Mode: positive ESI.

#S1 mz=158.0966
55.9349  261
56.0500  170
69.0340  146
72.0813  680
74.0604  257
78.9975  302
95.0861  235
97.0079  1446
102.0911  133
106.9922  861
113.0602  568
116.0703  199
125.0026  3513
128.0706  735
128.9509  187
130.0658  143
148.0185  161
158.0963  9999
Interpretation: Composition C11H12N+; not identified further. Possibly formed in the source. Elutes at 3.2 min.

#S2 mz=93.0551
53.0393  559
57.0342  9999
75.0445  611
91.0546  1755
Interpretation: Precursor loses 2 H2O to 57.0342. Fragments with one fitting formula: 75.0445 C3H7O2+. Elutes at 3.2 min.

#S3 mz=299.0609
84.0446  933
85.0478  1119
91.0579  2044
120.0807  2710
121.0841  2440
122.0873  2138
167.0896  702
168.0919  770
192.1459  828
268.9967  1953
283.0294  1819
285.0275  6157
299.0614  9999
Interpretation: Fragments with one fitting formula: 84.0446 C4H6NO+. Possible markers: 84.0446 (glutamate or glutamine fragment). Elutes at 3.2 min.

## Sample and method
Organism or sample type: Synechococcus elongatus
Mass spectrometer: Q Exactive HF
Preparation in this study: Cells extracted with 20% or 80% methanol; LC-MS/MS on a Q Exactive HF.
Strain: PCC 7942
Genotype: wild type
Extract: 20% methanol
Dataset: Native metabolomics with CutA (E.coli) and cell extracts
